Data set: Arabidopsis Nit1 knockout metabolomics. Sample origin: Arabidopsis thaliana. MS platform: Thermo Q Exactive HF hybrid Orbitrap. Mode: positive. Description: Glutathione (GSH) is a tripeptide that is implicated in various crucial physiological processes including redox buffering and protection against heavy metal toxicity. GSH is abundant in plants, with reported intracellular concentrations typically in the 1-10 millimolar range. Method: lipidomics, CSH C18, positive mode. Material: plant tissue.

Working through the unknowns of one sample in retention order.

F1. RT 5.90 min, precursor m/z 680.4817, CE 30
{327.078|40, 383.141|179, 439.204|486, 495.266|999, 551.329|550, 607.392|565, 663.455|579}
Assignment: Likely Tris(2,4-di-tert-butylphenyl)phosphate, CC(C)(C)c1ccc(OP(=O)(Oc2ccc(C(C)(C)C)cc2C(C)(C)C)Oc2ccc(C(C)(C)C)cc2C(C)(C)C)c(C(C)(C)C)c1 (C42H63O4P, [M+NH4]+). Likely class: Organic phosphoric acids and derivatives. Confidence 0.71.
Fragment ions: 327.078 C18H16O4P+ | 383.141 C22H24O4P+ | 439.204 C26H32O4P+ | 495.266 C30H40O4P+ | 551.329 C34H48O4P+ | 607.392 C38H56O4P+ | 663.455 C42H64O4P+
Candidates for C42H63O4P [M+NH4]+, with the chance of each: 71% Tris(2,4-di-tert-butylphenyl)phosphate, CC(C)(C)c1ccc(OP(=O)(Oc2ccc(C(C)(C)C)cc2C(C)(C)C)Oc2ccc(C(C)(C)C)cc2C(C)(C)C)c(C(C)(C)C)c1 | 4% tris(3,5-ditert-butylphenyl) phosphate, CC(C)(C)c1cc(OP(=O)(Oc2cc(C(C)(C)C)cc(C(C)(C)C)c2)Oc2cc(C(C)(C)C)cc(C(C)(C)C)c2)cc(C(C)(C)C)c1 | 25% none of these

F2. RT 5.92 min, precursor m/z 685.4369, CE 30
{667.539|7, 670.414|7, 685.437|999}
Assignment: The ion is C42H63NaO4P+. This ion alone may not settle the call.

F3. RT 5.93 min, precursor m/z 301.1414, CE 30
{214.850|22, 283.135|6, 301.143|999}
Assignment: The ion is C16H22NaO4+. This ion alone may not settle the call.

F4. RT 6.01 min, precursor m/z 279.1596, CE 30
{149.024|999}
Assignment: [M+H]+ of C16H22O4; a weak lead is Dibutyl phthalate, CCCCOC(=O)c1ccccc1C(=O)OCCCC or something close to it. Likely class: Benzene and substituted derivatives. Confidence 0.62.
Fragment ions: 149.024 C8H5O3+
Candidates for C16H22O4 [M+H]+, with the chance of each: 48% Dibutyl phthalate, CCCCOC(=O)c1ccccc1C(=O)OCCCC | 7% Diisobutyl phthalate, CC(C)COC(=O)c1ccccc1C(=O)OCC(C)C | 6% Octyl hydrogen phthalate, CCCCCCCCOC(=O)c1ccccc1C(=O)O | 39% none of these

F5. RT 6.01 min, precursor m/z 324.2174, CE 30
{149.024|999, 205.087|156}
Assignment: [M+NH4]+ of C18H26O4; a weak lead is Dipentyl phthalate, CCCCCOC(=O)c1ccccc1C(=O)OCCCCC or something close to it. Confidence 0.52.
Fragment ions: 149.024 C8H5O3+
Candidates for C18H26O4 [M+NH4]+, with the chance of each: 11% Dipentyl phthalate, CCCCCOC(=O)c1ccccc1C(=O)OCCCCC | 89% none of these

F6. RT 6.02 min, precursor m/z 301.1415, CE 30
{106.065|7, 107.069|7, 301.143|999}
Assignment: The ion is C16H22NaO4+. This ion alone may not settle the call.

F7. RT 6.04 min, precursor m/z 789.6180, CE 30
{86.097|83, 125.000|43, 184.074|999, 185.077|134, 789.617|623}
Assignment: Probably PC 36:1, C44H86NO8P, as [M+H]+. What was isolated is the M+1 isotope of that ion. Confidence 0.73.

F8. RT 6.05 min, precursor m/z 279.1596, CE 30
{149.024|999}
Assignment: [M+H]+ of C16H22O4; a weak lead is Dibutyl phthalate, CCCCOC(=O)c1ccccc1C(=O)OCCCC or something close to it. Likely class: Benzene and substituted derivatives. Confidence 0.63.
Fragment ions: 149.024 C8H5O3+
Candidates for C16H22O4 [M+H]+, with the chance of each: 48% Dibutyl phthalate, CCCCOC(=O)c1ccccc1C(=O)OCCCC | 7% Diisobutyl phthalate, CC(C)COC(=O)c1ccccc1C(=O)OCC(C)C | 6% Octyl hydrogen phthalate, CCCCCCCCOC(=O)c1ccccc1C(=O)O | 39% none of these
